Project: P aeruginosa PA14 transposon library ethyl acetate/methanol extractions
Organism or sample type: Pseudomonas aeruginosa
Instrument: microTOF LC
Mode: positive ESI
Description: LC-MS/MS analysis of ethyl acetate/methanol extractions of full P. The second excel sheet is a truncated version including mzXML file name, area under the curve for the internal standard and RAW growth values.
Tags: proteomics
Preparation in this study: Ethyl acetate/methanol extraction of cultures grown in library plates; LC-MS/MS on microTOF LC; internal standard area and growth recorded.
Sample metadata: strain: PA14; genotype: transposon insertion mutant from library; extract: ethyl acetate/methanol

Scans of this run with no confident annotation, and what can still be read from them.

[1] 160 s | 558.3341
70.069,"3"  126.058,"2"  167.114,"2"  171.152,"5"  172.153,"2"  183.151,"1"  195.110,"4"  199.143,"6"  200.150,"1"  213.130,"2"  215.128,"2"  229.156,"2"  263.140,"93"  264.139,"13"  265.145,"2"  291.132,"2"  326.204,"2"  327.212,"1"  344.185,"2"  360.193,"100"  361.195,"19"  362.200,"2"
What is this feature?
Assigned ions: 360.193 C19H26N3O4+, 264.139 C18H18NO+. Likely CC(C)C(N)C(=O)NC(C(=O)N1CCCC1C(=O)N1CCCC1C(=O)NC(Cc1ccccc1)C(=O)O)C(C)C or a close isomer (C29H43N5O6, [M+H]+). Class: Polypeptides.
Possible structures for C29H43N5O6 [M+H]+ (probability): CC(C)C(N)C(=O)NC(C(=O)N1CCCC1C(=O)N1CCCC1C(=O)NC(Cc1ccccc1)C(=O)O)C(C)C: 78% | other: 22%

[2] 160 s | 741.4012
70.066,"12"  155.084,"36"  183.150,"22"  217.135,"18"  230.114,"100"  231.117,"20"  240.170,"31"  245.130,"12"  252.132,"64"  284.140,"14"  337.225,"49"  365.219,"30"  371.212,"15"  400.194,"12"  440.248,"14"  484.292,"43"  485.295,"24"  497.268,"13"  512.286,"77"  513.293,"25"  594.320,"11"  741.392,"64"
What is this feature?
Assigned ions: 240.170 C12H22N3O2+, 183.150 C10H19N2O+, 155.084 C12H11+. Tentatively CCC(C)C(NC(=O)C1CCCN1C(=O)CNC(=O)C1CCCN1C(=O)C(N)Cc1ccccc1)C(=O)N1CCCC1C(=O)NC(CC(N)=O)C(=O)O or a related isomer (C36H52N8O9, [M+H]+).
Possible structures for C36H52N8O9 [M+H]+ (probability): CCC(C)C(NC(=O)C1CCCN1C(=O)CNC(=O)C1CCCN1C(=O)C(N)Cc1ccccc1)C(=O)N1CCCC1C(=O)NC(CC(N)=O)C(=O)O: 35% | CC(C)CC(NC(=O)C1CCCN1C(=O)CNC(=O)C1CCCN1C(=O)C(N)Cc1ccccc1)C(=O)N1CCCC1C(=O)NC(CC(N)=O)C(=O)O (in silico): 3% | other: 62%

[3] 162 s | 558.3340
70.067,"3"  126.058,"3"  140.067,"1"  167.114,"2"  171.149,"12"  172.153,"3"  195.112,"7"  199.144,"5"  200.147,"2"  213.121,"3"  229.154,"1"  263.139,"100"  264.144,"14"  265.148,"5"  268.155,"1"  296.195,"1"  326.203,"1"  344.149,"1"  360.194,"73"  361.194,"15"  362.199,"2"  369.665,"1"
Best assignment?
Main product ions: 360.194 C19H26N3O4+, 263.139 C14H19N2O3+, 171.149 C9H19N2O+. Likely CC(C)C(N)C(=O)NC(C(=O)N1CCCC1C(=O)N1CCCC1C(=O)NC(Cc1ccccc1)C(=O)O)C(C)C or a close isomer (C29H43N5O6, [M+H]+). Class: Polypeptides.
Possible structures for C29H43N5O6 [M+H]+ (probability): CC(C)C(N)C(=O)NC(C(=O)N1CCCC1C(=O)N1CCCC1C(=O)NC(Cc1ccccc1)C(=O)O)C(C)C: 77% | other: 23%
